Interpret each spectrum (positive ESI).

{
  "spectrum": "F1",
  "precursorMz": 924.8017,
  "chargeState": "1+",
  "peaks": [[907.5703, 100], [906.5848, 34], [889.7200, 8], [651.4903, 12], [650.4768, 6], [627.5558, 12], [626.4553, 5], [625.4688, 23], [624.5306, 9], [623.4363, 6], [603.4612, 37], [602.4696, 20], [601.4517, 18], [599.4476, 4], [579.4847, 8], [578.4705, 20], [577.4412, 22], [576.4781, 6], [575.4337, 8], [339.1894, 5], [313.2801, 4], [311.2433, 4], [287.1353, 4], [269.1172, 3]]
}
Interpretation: The ion is C57H107NNaO6+. This ion alone may not settle the call. Some main peaks are unassigned, so the spectrum may be mixed. Eluted at 30.4 min.

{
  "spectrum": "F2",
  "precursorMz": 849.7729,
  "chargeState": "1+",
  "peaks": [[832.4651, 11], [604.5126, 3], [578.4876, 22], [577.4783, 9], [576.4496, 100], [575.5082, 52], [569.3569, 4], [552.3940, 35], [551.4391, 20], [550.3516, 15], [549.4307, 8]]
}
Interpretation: Ion formula probably C53H102NO6+. The selected precursor is its M+1 isotope peak. Eluted at 30.7 min.

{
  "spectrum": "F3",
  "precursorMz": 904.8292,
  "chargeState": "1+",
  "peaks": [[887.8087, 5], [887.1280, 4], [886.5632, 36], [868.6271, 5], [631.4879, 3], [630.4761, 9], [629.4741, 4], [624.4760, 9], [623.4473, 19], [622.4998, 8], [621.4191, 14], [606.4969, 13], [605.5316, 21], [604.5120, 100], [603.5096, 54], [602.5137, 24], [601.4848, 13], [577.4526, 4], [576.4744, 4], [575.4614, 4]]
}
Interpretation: Ion formula probably C57H110NO6+. This scan alone may not settle the call. Some main peaks are unassigned, so the spectrum may be mixed. Eluted at 30.7 min.

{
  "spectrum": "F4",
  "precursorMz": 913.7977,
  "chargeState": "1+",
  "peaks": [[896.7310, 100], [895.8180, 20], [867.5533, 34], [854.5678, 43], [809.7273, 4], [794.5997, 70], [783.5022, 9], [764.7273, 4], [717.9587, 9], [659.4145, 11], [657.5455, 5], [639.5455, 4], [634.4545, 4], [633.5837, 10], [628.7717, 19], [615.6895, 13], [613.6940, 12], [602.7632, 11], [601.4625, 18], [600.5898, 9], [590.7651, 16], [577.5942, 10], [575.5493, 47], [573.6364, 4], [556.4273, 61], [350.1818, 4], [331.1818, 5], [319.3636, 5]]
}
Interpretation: Ion formula probably C57H105N2O6+. This ion alone may not settle the call. Some main peaks are unassigned, so the spectrum may be mixed. Eluted at 30.9 min.

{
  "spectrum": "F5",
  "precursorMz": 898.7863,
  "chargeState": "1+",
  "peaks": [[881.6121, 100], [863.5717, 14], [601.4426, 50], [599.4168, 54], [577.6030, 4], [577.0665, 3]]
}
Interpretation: Ion formula probably C57H104NO6+. This scan alone may not settle the call. Some main peaks are unassigned, so the spectrum may be mixed. Eluted at 31.0 min.

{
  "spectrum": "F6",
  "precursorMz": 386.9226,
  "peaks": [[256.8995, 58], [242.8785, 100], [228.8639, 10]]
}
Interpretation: Likely inorganic or metal-containing ion. This scan alone may not settle the call. Eluted at 31.4 min.

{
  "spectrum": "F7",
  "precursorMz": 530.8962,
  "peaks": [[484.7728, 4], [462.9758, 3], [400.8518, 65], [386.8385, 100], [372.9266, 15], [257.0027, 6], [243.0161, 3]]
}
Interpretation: Likely inorganic or metal-containing ion. This scan alone may not settle the call. Eluted at 31.5 min.

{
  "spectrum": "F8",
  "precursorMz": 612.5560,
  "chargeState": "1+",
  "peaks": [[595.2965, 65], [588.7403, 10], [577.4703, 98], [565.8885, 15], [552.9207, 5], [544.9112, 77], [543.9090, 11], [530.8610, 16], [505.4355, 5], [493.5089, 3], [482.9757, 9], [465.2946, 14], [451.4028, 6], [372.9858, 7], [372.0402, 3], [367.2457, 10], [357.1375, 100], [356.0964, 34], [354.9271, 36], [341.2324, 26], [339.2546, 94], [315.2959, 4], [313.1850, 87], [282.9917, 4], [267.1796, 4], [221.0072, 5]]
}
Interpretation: Ion formula probably C37H74NO5+. This scan alone may not settle the call. Some main peaks are unassigned, so the spectrum may be mixed. Eluted at 31.6 min.

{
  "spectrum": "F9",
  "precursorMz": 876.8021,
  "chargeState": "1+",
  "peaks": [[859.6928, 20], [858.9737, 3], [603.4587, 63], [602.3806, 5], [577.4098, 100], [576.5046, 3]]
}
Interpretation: Ion formula probably C55H106NO6+. Some main peaks are unassigned, so the spectrum may be mixed. Eluted at 31.7 min.

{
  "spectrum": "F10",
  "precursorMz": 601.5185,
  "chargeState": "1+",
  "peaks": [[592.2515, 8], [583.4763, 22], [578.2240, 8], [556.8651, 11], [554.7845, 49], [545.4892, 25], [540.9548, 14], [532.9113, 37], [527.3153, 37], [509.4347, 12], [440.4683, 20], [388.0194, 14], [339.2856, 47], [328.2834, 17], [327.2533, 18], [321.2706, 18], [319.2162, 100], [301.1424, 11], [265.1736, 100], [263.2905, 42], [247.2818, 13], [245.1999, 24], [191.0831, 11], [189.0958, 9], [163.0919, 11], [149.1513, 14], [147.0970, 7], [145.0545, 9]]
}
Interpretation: Ion formula probably C39H69O4+. This scan alone may not settle the call. Some main peaks are unassigned, so the spectrum may be mixed. Eluted at 31.8 min.

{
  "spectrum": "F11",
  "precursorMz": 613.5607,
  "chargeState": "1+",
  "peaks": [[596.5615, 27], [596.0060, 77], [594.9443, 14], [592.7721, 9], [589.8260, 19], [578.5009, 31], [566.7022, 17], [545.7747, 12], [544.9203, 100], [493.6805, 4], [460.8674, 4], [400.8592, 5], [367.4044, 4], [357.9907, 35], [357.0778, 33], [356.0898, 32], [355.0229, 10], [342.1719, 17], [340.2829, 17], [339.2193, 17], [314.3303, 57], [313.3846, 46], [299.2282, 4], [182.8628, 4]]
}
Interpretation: Ion formula probably C37H74NO5+. The selected precursor is its M+1 isotope peak. Eluted at 31.9 min.

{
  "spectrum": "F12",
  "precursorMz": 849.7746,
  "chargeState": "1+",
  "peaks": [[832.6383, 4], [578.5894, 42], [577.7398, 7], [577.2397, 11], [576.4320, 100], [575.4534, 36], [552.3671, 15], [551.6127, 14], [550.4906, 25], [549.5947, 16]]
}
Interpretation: Ion formula probably C53H102NO6+. The selected precursor is its M+1 isotope peak. Eluted at 32.0 min.

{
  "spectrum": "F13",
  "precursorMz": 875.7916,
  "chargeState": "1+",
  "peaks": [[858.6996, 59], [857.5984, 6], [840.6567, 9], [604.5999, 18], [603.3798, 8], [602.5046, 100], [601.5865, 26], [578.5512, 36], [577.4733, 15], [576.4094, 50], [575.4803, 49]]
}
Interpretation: Ion formula probably C55H104NO6+. The selected precursor is its M+1 isotope peak. Eluted at 32.1 min.

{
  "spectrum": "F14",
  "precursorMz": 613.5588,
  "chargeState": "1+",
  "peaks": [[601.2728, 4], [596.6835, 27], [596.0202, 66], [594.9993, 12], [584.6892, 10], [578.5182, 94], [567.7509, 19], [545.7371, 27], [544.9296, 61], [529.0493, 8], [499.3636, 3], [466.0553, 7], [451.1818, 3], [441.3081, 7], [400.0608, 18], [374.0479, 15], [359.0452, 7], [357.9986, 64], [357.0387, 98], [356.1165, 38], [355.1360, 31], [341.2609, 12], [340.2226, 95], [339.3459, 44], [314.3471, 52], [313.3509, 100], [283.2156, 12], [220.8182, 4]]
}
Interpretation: Ion formula probably C37H74NO5+. The selected precursor is its M+1 isotope peak. Eluted at 32.3 min.

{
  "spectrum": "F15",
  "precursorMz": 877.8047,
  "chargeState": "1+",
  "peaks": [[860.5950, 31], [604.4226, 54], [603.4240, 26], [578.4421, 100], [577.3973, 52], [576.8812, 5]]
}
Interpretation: Ion formula probably C55H106NO6+. The selected precursor is its M+1 isotope peak. Eluted at 32.3 min.

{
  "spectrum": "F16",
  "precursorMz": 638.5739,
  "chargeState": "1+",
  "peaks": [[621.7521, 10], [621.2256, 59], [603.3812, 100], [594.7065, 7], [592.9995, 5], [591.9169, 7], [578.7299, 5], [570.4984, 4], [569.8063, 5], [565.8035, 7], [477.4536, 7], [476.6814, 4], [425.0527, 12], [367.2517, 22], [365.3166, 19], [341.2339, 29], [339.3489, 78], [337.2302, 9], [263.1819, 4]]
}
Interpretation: Ion formula probably C39H76NO5+. This scan alone may not settle the call. Some main peaks are unassigned, so the spectrum may be mixed. Eluted at 32.4 min.

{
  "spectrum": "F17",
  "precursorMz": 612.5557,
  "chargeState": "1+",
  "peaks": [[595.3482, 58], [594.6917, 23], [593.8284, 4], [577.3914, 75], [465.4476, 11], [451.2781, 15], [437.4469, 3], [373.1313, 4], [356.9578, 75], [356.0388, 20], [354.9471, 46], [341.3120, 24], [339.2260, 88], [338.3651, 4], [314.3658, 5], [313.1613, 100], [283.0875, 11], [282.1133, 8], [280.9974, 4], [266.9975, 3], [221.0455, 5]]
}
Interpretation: Ion formula probably C37H74NO5+. Some main peaks are unassigned, so the spectrum may be mixed. Eluted at 32.7 min.

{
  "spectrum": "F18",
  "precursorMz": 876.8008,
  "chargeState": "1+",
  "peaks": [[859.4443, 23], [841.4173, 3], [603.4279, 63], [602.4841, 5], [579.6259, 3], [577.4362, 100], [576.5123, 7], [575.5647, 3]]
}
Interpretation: Ion formula probably C55H106NO6+. This scan alone may not settle the call. Some main peaks are unassigned, so the spectrum may be mixed. Eluted at 32.8 min.

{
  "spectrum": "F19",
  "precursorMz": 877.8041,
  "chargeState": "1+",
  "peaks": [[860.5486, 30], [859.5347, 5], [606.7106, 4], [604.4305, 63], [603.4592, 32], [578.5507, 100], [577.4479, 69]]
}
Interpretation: Ion formula probably C55H106NO6+. The selected precursor is its M+1 isotope peak. Eluted at 33.2 min.

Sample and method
Sample origin: Mus musculus
Instrument: LTQ-FT Thermo Scientific
Treatment: fasted, normal chow diet
Method: phospholipid positive mode LC-MS, FT-ICR
Material: hepatocyte lipid droplets
Genotype: wild type
Dataset: MetaboLights MTBLS26 - GNPS Lipidomic analysis of lipid droplets from murine hepatocytes reveals distinct signatures for nutritional stress.
Accession: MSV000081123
